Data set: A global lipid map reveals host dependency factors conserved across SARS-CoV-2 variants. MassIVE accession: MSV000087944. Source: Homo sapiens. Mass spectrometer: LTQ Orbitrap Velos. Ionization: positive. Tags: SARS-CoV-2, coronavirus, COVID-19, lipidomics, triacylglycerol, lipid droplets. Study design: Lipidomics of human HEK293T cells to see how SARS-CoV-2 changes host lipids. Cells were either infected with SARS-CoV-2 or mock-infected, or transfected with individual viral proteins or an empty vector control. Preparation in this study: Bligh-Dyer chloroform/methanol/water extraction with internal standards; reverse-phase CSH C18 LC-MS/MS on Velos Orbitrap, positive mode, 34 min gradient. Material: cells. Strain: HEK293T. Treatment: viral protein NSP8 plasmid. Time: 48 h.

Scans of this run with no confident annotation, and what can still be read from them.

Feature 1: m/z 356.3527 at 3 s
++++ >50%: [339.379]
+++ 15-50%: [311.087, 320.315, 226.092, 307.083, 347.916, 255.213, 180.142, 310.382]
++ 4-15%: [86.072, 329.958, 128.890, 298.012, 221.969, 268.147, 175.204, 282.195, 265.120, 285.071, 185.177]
The ion is C22H46NO2+. Some main peaks are unassigned, so the spectrum may be mixed.

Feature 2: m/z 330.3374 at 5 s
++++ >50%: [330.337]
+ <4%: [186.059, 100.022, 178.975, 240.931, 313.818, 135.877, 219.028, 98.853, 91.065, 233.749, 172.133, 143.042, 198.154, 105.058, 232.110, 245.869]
Tentative composition C20H44NO2+. A better scan would help confirm this.

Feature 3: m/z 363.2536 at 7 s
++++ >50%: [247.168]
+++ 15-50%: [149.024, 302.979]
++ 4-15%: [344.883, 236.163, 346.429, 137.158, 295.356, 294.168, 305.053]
Tentative composition C22H35O4+. A better scan would help confirm this.

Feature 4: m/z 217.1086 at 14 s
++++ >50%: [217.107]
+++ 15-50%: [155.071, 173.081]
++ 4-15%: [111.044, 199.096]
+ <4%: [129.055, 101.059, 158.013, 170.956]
Fragments with one fitting formula: 173.081 C8H13O4+, 155.071 C8H11O3+, 129.055 C6H9O3+, 111.044 C6H7O2+.

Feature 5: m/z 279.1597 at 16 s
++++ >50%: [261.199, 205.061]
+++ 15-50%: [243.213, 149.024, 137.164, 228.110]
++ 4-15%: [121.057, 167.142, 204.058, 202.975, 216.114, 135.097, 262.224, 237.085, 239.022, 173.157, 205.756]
Tentative composition C16H23O4+. A better scan would help confirm this. Some main peaks are unassigned, so the spectrum may be mixed.

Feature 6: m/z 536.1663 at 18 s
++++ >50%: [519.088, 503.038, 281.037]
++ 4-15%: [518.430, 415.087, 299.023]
Likely siloxane background ion. A better scan would help confirm this.

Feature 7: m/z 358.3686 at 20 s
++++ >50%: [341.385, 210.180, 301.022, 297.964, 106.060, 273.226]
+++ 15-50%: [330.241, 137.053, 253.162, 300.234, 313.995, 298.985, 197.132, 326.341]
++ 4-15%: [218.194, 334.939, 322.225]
Tentative composition C22H48NO2+. A better scan would help confirm this. Some main peaks are unassigned, so the spectrum may be mixed.

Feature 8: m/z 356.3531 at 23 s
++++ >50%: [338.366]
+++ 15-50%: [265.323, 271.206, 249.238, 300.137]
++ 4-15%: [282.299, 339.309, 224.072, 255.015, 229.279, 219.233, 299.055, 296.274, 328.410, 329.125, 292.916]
Tentative composition C22H46NO2+. Some main peaks are unassigned, so the spectrum may be mixed.

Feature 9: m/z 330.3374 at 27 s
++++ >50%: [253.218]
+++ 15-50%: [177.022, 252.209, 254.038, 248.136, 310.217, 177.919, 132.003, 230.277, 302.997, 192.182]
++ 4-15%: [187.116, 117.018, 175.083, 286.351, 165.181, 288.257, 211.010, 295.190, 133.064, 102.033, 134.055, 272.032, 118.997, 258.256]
Tentative composition C20H44NO2+. Some main peaks are unassigned, so the spectrum may be mixed.

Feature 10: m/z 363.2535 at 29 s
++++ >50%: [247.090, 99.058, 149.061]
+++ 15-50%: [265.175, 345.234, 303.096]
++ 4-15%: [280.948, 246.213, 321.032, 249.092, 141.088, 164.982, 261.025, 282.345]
Tentative composition C22H35O4+. A better scan would help confirm this. Some main peaks are unassigned, so the spectrum may be mixed.

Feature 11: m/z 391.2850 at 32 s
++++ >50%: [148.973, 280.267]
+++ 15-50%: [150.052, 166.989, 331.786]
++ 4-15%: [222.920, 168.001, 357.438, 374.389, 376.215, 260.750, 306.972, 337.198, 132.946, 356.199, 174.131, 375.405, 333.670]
Tentative composition C24H39O4+. A better scan would help confirm this. Some main peaks are unassigned, so the spectrum may be mixed.

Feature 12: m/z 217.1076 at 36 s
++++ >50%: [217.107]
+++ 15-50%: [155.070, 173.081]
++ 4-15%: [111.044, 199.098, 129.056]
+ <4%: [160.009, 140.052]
Losses from the precursor: H2O to 199.098. Tentative formulas, best first: C10H17O5+, score 0.80. The first would be C10H16O5 as [M+H]+. If C10H17O5+: fragment formulas: 173.081 C8H13O4+, 155.070 C8H11O3+, 129.056 C6H9O3+, 111.044 C6H7O2+.

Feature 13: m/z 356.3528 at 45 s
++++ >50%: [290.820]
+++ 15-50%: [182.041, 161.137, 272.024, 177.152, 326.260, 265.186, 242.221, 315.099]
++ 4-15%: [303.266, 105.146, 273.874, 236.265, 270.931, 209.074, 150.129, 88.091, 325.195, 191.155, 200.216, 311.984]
Tentative composition C22H46NO2+. Some main peaks are unassigned, so the spectrum may be mixed.

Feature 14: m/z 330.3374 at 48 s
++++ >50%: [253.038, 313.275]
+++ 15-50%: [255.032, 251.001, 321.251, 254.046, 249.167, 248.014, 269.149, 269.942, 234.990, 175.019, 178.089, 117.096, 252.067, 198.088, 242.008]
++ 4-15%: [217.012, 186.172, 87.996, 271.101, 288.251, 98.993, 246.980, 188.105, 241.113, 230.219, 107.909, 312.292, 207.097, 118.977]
Tentative composition C20H44NO2+. Some main peaks are unassigned, so the spectrum may be mixed.

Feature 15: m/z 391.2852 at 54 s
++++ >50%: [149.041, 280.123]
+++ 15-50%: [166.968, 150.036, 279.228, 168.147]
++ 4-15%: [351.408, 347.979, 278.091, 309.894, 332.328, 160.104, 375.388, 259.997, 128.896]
Tentative composition C24H39O4+. A better scan would help confirm this. Some main peaks are unassigned, so the spectrum may be mixed.

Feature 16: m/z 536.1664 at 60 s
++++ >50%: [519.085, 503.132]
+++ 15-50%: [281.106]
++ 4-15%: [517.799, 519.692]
Likely siloxane background ion. A better scan would help confirm this.
